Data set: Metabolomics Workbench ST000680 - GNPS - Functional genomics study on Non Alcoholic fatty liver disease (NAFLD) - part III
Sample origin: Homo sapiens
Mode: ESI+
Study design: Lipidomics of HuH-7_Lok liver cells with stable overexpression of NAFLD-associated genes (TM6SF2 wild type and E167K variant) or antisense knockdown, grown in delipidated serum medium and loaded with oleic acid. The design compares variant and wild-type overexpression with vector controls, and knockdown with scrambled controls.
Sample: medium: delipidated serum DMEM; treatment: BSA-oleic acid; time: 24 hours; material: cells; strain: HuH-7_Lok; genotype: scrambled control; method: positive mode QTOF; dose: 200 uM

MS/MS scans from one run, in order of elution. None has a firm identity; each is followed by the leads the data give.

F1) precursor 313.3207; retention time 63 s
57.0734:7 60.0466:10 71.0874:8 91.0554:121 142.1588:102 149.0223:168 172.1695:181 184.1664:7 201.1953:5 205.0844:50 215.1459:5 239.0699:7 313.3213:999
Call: C19H41N2O+; most likely C19H40N2O as [M+H]+. No structure assigned.

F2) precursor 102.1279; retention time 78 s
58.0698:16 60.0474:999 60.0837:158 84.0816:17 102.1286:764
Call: Tentative composition C6H16N+.

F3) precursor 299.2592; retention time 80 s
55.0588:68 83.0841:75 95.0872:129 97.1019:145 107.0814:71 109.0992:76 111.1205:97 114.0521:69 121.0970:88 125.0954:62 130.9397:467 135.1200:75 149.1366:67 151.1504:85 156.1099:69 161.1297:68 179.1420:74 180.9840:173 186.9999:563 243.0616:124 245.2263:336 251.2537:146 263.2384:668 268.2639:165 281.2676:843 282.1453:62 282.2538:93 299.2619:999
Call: Losses from the precursor: 2 H2O to 263.2384. Small ions: 97.1019 C7H13+.

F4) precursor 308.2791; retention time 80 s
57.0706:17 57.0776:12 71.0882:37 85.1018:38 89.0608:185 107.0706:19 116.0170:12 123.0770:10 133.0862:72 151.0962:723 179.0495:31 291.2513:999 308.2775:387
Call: Tentative composition C16H38NO4+. Confidence 0.69.
Annotated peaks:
308.2775 = precursor
291.2513 = C16H35O4+ loss of NH3
151.0962 = C6H15O4+ loss of C10H23N
Structure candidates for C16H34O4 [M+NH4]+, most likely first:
2-[2-(2-decoxyethoxy)ethoxy]ethanol, CCCCCCCCCCOCCOCCOCCO 0.20
2-[2-[2-(3-methylnonoxy)ethoxy]ethoxy]ethanol, CCCCCCC(C)CCOCCOCCOCCO 0.04
2-[2-[2-(8-methylnonoxy)ethoxy]ethoxy]ethanol, CC(C)CCCCCCCOCCOCCOCCO 0.04
2-[2-[2-(2-methylnonoxy)ethoxy]ethoxy]ethanol, CCCCCCCC(C)COCCOCCOCCO 0.03
not listed 0.69

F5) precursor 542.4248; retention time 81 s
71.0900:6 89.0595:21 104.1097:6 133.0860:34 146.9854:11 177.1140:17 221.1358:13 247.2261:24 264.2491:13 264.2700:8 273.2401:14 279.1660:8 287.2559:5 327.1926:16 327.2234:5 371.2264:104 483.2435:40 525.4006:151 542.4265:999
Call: [M+NH4]+ of C27H56O9; a weak lead is CCCCCCCCCCCOCCOCCOCCOCCOCCOCCOCCOCCO or something close to it. Confidence 0.56.
Annotated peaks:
542.4265 = precursor
525.4006 = C27H57O9+ loss of NH3
371.2264 = C16H35O9+ loss of C11H25N
264.2700 = C18H34N+
247.2261 = C14H31O3+
177.1140 = C11H15NO+•
133.0860 = C6H13O3+
89.0595 = C4H9O2+
Structure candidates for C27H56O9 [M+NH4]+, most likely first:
CCCCCCCCCCCOCCOCCOCCOCCOCCOCCOCCOCCO 0.56
not listed 0.44

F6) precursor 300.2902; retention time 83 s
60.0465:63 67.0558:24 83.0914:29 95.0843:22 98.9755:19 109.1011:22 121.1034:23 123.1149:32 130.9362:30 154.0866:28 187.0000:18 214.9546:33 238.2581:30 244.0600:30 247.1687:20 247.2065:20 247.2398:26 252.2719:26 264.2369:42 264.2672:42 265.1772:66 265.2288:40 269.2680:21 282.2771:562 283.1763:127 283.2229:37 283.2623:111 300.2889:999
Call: Composition C18H38NO2+; not identified further.

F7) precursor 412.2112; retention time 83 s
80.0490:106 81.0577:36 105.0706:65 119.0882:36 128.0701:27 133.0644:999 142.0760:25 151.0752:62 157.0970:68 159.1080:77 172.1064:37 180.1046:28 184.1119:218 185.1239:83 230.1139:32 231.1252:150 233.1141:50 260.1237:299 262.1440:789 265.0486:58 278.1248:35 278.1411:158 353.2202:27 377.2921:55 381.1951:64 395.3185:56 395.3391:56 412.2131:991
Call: C24H30NO5+; most likely C24H29NO5 as [M+H]+. No structure assigned. Confidence 0.77.
Annotated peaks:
412.2131 = precursor
262.1440 = C15H20NO3+ loss of C9H10O2
231.1252 = C14H17NO2+•
184.1119 = C13H14N+
151.0752 = C9H11O2+
133.0644 = C9H9O+
105.0706 = C8H9+
80.0490 = C5H6N+

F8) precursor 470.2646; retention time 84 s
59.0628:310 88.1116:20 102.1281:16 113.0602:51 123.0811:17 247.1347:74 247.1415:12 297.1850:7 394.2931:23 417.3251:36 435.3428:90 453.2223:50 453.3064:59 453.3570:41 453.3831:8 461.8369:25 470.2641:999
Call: Small ions: 123.0811 C8H11O+, 113.0602 C6H9O2+, 102.1281 C6H16N+, 88.1116 C5H14N+.

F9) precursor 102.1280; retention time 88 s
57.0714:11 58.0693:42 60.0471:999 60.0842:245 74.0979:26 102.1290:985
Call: Tentative composition C6H16N+.

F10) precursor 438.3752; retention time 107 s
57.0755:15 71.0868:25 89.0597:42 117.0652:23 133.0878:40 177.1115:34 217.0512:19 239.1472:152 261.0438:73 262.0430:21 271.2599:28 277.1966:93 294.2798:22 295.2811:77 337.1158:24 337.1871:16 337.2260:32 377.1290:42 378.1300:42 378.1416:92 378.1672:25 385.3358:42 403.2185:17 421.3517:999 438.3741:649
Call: Candidate ion formulas, none certain: C27H52NOS+, score 0.15.

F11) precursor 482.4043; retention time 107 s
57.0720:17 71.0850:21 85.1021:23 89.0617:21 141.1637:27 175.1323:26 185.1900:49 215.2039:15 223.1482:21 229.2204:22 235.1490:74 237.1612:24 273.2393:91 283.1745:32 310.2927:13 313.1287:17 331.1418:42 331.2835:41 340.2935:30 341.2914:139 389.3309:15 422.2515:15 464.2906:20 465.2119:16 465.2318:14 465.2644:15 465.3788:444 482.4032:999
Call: C25H56NO7+; most likely C25H52O7 as [M+NH4]+. No structure assigned. A better scan would help confirm this. Confidence 0.76.
Annotated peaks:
482.4032 = precursor
465.3788 = C25H53O7+ loss of NH3
283.1745 = C12H27O7+ loss of C13H29N
185.1900 = C12H25O+
175.1323 = C9H19O3+
141.1637 = C10H21+
85.1021 = C6H13+
71.0850 = C5H11+
Structure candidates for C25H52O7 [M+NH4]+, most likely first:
CCCCCCCCCCCCCOCCOCCOCCOCCOCCOCCO 0.16
CCCCCCCCCCCC(C)OCCOCCOCCOCCOCCOCCO (in silico) 0.07
not listed 0.77

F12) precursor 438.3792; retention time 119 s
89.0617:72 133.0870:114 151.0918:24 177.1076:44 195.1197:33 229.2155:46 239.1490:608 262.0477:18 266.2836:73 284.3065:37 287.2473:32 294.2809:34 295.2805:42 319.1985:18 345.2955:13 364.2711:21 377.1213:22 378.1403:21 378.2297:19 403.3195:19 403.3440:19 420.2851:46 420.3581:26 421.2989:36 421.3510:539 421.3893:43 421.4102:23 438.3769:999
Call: C23H52NO6+; most likely C23H48O6 as [M+NH4]+. No structure assigned. Class: Organooxygen compounds. A better scan would help confirm this. Confidence 0.81.
Annotated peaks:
438.3769 = precursor
421.3510 = C23H49O6+ loss of NH3
239.1490 = C10H23O6+ loss of C13H29N
229.2155 = C14H29O2+
Structure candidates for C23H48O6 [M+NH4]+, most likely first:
2-[2-[2-[2-(2-tridecoxyethoxy)ethoxy]ethoxy]ethoxy]ethanol, CCCCCCCCCCCCCOCCOCCOCCOCCOCCO 0.30
not listed 0.70

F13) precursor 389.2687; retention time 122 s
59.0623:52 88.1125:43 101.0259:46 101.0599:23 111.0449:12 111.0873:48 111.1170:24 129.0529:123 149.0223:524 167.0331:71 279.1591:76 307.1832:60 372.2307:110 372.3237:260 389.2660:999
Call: C24H37O4+; most likely C24H36O4 as [M+H]+. No structure assigned. A better scan would help confirm this. Confidence 0.82.
Annotated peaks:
389.2660 = precursor
279.1591 = C16H23O4+ loss of C8H14
167.0331 = C8H7O4+
149.0223 = C8H5O3+
111.1170 = C8H15+
101.0599 = C5H9O2+
Structure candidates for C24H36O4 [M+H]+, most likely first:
4-O-(2-cyclohexylethyl) 1-O-octyl benzene-1,4-dicarboxylate, CCCCCCCCOC(=O)c1ccc(C(=O)OCCC2CCCCC2)cc1 0.08
2-hexadec-15-enoxycarbonylbenzoic acid, C=CCCCCCCCCCCCCCCOC(=O)c1ccccc1C(=O)O 0.07
2-O-(2-ethylcyclohexyl) 1-O-octyl benzene-1,2-dicarboxylate, CCCCCCCCOC(=O)c1ccccc1C(=O)OC1CCCCC1CC 0.06
2-O-(2-cyclohexylethyl) 1-O-octyl benzene-1,2-dicarboxylate, CCCCCCCCOC(=O)c1ccccc1C(=O)OCCC1CCCCC1 0.03
not listed 0.76

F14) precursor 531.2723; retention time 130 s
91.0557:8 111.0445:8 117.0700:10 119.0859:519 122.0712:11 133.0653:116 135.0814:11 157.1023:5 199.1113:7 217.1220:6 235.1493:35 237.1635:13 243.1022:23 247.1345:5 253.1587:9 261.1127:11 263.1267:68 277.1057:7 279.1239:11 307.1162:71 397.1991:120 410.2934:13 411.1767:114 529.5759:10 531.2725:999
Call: Tentative composition C33H39O6+. This ion alone may not settle the call. Confidence 0.87.
Annotated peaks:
531.2725 = precursor
397.1991 = C24H29O5+ loss of C9H10O
307.1162 = C16H19O6+
263.1267 = C15H19O4+
243.1022 = C15H15O3+
235.1493 = C18H19+
133.0653 = C9H9O+
119.0859 = C9H11+

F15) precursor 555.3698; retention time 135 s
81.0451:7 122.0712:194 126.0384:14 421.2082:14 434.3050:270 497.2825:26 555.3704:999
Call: Tentative composition C32H51N4O2S+. Confidence 0.68.
Annotated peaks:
555.3704 = precursor
434.3050 = C29H40NO2+ loss of C3H11N3S
122.0712 = C6H8N3+
Structure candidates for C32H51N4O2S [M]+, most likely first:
CCCCCC=CCC=CCCCCCCCCCC(=O)OCCc1sc[n+](Cc2cnc(C)nc2N)c1C (in silico) 0.11
CCCCCC=CCC=CCCCCCCCCCC(=O)Nc1nc(C)ncc1C[n+]1csc(CCO)c1C (in silico) 0.04
not listed 0.85

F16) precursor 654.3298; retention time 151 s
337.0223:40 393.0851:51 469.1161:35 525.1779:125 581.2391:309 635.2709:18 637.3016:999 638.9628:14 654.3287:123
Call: [M+NH4]+ of C33H50O8P2; best candidate, uncertain: CC(C)(C)c1ccc(OP2(=O)OCC3(CO2)COP(=O)(Oc2ccc(C(C)(C)C)cc2C(C)(C)C)OC3)c(C(C)(C)C)c1. Confidence 0.63.
Annotated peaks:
654.3287 = precursor
637.3016 = C33H51O8P2+ loss of NH3
525.1779 = C25H35O8P2+ loss of C8H19N
393.0851 = C15H23O8P2+
Structure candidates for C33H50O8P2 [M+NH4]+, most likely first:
CC(C)(C)c1ccc(OP2(=O)OCC3(CO2)COP(=O)(Oc2ccc(C(C)(C)C)cc2C(C)(C)C)OC3)c(C(C)(C)C)c1 0.63
not listed 0.37

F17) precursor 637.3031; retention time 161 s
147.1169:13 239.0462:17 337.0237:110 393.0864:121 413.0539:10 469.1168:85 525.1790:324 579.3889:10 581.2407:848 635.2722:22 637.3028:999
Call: Tentative composition C33H51O8P2+. This ion alone may not settle the call. Confidence 0.75.
Annotated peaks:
637.3028 = precursor
581.2407 = C29H43O8P2+ loss of C4H8
525.1790 = C25H35O8P2+ loss of C8H16
469.1168 = C21H27O8P2+ loss of C12H24
393.0864 = C15H23O8P2+
337.0237 = C11H15O8P2+

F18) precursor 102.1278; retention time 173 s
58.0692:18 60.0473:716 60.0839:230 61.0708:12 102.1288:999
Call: Tentative composition C6H16N+.

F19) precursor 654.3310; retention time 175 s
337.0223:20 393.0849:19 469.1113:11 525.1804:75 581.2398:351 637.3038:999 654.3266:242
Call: [M+NH4]+ of C33H50O8P2; best candidate, uncertain: CC(C)(C)c1ccc(OP2(=O)OCC3(CO2)COP(=O)(Oc2ccc(C(C)(C)C)cc2C(C)(C)C)OC3)c(C(C)(C)C)c1. Confidence 0.63.
Annotated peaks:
654.3266 = precursor
637.3038 = C33H51O8P2+ loss of NH3
581.2398 = C29H43O8P2+ loss of C4H11N
525.1804 = C25H35O8P2+ loss of C8H19N
Structure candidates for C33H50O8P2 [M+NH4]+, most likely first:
CC(C)(C)c1ccc(OP2(=O)OCC3(CO2)COP(=O)(Oc2ccc(C(C)(C)C)cc2C(C)(C)C)OC3)c(C(C)(C)C)c1 0.63
not listed 0.37
